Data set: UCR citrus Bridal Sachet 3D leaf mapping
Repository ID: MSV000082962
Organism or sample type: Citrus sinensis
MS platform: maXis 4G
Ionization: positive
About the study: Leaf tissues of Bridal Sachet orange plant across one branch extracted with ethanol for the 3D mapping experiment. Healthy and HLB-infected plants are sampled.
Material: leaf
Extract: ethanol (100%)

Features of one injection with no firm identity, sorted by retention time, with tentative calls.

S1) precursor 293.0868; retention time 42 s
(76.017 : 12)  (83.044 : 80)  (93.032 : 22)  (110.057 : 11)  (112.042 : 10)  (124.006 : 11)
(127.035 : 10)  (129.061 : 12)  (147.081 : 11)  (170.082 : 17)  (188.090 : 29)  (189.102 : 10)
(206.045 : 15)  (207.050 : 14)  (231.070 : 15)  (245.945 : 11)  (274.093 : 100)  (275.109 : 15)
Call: No annotation.

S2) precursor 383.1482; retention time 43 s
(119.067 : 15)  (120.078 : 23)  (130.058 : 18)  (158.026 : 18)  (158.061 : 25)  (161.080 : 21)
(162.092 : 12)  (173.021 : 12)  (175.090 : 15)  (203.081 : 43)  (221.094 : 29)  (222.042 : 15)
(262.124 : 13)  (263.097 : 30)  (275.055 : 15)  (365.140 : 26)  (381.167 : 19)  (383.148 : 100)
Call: Mass differences fit C6H10O5 to 221.094.

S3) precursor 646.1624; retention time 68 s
(105.030 : 58)  (123.041 : 16)  (129.017 : 4) [C5H5O4+]  (147.024 : 8)  (165.039 : 7) [C5H9O6+]  (251.061 : 4)
(252.052 : 3)  (267.006 : 4)  (269.071 : 5)  (279.047 : 5)  (297.061 : 100) [C13H13O8+]  (298.068 : 21) [C16H12NO5+]
(315.073 : 52) [C16H13NO6+•]  (316.078 : 8)  (332.100 : 33)  (333.102 : 7)  (337.054 : 71) [C15H13O9+]  (491.084 : 4)
Call: Likely formula C13H14O9 ([2M+NH4]+, ion C26H32NO18+). Another ion of the same compound would help confirm this.

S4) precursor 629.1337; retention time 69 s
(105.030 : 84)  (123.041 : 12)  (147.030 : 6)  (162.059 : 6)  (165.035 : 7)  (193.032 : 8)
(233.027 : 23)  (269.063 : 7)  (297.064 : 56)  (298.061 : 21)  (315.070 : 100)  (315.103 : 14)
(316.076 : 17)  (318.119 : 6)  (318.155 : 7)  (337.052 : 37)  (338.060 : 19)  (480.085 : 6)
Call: Best ion formula, uncertain: C26H29O18+. This scan alone may not settle the call.

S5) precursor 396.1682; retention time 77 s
(175.064 : 4)  (188.070 : 4)  (189.081 : 6)  (190.085 : 10) [C11H12NO2+]  (191.085 : 3)  (216.104 : 3)
(234.113 : 100) [C13H16NO3+]  (235.116 : 18)  (236.120 : 3)  (396.166 : 70) [C19H26NO8+ precursor]
Call: Likely formula C19H25NO8 ([M+H]+, ion C19H26NO8+).
Possible structures for C19H25NO8 [M+H]+ (probability): CC(O)Cc1cc(=O)c2cc(OC3OC(CO)C(O)C(O)C3O)ccc2n1C (in silico) 0.12 | something else 0.88

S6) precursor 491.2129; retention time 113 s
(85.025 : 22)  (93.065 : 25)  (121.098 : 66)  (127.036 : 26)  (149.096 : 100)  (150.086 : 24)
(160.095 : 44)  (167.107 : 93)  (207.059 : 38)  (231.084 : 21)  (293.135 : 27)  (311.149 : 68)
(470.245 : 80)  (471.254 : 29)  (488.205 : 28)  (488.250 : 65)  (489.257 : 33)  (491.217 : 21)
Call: Best ion formula, uncertain: C22H35O12+. Some main peaks are unassigned, so the spectrum may be mixed.

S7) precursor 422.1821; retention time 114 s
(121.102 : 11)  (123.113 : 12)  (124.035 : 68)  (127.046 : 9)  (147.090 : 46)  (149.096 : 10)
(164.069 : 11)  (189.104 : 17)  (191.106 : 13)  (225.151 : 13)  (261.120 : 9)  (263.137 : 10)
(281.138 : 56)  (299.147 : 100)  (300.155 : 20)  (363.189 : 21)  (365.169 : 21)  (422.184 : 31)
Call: Fragments with one fitting formula: 149.096 C10H13O+, 121.102 C9H13+.

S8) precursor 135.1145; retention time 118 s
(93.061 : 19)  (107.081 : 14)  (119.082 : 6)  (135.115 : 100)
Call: Best ion formula, uncertain: C8H16Na+.

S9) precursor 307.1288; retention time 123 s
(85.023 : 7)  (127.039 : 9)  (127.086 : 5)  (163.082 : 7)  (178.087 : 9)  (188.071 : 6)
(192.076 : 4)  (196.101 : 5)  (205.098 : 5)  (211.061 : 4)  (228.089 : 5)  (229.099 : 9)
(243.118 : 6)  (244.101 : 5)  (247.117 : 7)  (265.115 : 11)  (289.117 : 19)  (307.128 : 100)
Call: Mass differences fit H2O to 289.117, C2H2O to 265.115, C5H7NO3 to 178.087. Fragments with one fitting formula: 127.039 C6H7O3+.

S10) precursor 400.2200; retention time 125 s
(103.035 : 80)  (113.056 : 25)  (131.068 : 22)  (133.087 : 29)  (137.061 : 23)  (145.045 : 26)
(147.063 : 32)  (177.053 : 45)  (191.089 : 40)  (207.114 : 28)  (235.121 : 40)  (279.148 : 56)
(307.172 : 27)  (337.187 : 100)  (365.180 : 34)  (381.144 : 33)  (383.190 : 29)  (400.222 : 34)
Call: Mass differences fit NH3 to 383.190, H2O + NH3 to 365.180.

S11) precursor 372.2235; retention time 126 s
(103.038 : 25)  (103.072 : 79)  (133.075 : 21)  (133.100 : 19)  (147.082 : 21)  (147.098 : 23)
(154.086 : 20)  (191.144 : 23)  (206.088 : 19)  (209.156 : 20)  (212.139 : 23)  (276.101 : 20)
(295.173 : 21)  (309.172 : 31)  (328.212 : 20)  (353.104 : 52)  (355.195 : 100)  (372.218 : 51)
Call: Mass differences fit NH3 to 355.195. Fragments with one fitting formula: 154.086 C8H12NO2+, 133.075 C8H9N2+, 103.038 C4H7O3+.

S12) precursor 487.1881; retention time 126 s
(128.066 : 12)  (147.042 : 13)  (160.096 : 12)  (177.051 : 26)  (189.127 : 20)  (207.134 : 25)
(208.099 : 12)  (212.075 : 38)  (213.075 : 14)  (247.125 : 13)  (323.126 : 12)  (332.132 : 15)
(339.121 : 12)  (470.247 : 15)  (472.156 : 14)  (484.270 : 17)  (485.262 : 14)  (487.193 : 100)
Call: No confident match or formula.

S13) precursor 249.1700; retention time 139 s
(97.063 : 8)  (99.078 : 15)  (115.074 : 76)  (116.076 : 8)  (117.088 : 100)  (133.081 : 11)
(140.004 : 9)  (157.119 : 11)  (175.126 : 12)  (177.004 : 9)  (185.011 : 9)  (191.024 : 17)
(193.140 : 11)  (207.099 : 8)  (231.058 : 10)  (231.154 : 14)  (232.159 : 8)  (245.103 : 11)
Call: Best ion formula, uncertain: C12H25O5+. Some main peaks are unassigned, so the spectrum may be mixed.

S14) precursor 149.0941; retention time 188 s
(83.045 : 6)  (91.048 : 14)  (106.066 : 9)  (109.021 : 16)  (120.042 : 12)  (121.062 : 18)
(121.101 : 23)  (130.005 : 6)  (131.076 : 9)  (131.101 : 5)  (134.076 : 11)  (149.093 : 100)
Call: Mass differences fit C2H4 to 121.062. Fragments with one fitting formula: 121.101 C9H13+.

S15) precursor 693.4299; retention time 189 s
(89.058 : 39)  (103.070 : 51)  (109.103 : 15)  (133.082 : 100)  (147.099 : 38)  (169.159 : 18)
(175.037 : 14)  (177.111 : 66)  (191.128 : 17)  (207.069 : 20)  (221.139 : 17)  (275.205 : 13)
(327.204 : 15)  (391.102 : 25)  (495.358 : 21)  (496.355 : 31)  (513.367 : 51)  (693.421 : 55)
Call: Best ion formula, uncertain: C31H65O16+. Another ion of the same compound would help confirm this. Some main peaks are unassigned, so the spectrum may be mixed.

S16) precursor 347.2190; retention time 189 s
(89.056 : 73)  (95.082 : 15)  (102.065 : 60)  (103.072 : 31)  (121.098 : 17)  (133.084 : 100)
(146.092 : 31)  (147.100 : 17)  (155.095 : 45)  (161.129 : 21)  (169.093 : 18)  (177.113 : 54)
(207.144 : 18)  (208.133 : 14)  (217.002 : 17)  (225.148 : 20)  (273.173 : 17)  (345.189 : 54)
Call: No confident match or formula.

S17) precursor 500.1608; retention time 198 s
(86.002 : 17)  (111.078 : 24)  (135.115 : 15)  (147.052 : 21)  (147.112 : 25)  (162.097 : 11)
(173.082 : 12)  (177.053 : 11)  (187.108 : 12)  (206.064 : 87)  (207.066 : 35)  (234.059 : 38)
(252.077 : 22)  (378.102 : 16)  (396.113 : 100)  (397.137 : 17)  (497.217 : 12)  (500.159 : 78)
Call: No confident match or formula.

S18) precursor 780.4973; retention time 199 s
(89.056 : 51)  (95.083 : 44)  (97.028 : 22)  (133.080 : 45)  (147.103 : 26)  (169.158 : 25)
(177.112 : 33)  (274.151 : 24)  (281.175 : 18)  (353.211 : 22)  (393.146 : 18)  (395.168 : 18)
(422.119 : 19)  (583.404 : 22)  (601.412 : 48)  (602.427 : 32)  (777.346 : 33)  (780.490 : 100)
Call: Not annotated.

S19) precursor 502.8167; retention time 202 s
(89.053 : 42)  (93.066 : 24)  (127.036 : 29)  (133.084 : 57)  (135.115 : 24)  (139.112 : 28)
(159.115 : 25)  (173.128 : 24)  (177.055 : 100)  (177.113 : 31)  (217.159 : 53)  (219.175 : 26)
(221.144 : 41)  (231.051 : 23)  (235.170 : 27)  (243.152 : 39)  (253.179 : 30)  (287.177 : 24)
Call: Fragments with one fitting formula: 139.112 C9H15O+.

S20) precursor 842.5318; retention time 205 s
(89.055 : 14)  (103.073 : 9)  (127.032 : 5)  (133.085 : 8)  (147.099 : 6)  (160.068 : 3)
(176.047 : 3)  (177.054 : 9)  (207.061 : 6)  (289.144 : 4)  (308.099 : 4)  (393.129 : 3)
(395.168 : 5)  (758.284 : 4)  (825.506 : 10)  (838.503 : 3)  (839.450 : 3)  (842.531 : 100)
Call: Best ion formula, uncertain: C37H80NO19+.

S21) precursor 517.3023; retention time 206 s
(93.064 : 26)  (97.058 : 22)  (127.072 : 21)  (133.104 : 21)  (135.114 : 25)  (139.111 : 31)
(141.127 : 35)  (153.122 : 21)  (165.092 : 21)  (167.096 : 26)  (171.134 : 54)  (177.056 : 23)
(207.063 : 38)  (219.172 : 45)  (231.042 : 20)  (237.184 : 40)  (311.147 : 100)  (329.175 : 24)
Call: Fragments with one fitting formula: 141.127 C9H17O+.

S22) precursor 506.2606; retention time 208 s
(97.061 : 37)  (127.034 : 10)  (133.099 : 5)  (149.094 : 7)  (163.088 : 6)  (177.053 : 16) [C10H9O3+]
(178.059 : 7)  (181.084 : 6) [C10H13O3+]  (205.194 : 4) [C15H25+]  (221.083 : 6)  (223.168 : 100) [C14H23O2+]  (224.172 : 13)
(241.186 : 5)  (263.163 : 5) [C16H23O3+]  (325.126 : 9)  (345.097 : 31)  (425.213 : 13) [C22H33O8+ (loss of CH7NO3)]  (467.227 : 24)
Call: Best ion formula, uncertain: C23H40NO11+. Another ion of the same compound would help confirm this.

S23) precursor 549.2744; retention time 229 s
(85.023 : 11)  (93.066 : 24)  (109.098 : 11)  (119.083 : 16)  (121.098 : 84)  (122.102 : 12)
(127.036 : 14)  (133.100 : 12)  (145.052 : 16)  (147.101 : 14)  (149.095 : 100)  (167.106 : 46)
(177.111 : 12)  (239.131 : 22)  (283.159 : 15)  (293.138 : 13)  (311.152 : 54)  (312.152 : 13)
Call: Fragments with one fitting formula: 133.100 C10H13+.

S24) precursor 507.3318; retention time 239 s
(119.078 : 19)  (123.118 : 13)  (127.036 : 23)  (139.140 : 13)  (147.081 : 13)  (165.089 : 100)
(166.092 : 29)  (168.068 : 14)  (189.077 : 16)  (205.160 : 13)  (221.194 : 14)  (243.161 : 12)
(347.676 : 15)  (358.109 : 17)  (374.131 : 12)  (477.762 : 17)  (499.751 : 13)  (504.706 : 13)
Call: Unknown.

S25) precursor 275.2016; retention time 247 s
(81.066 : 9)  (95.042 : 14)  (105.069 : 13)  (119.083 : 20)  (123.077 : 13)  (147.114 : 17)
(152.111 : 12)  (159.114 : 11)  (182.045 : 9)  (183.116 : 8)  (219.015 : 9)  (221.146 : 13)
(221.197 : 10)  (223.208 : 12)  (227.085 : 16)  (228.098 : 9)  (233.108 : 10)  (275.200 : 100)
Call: Best ion formula, uncertain: C18H27O2+. Another ion of the same compound would help confirm this. Some main peaks are unassigned, so the spectrum may be mixed.
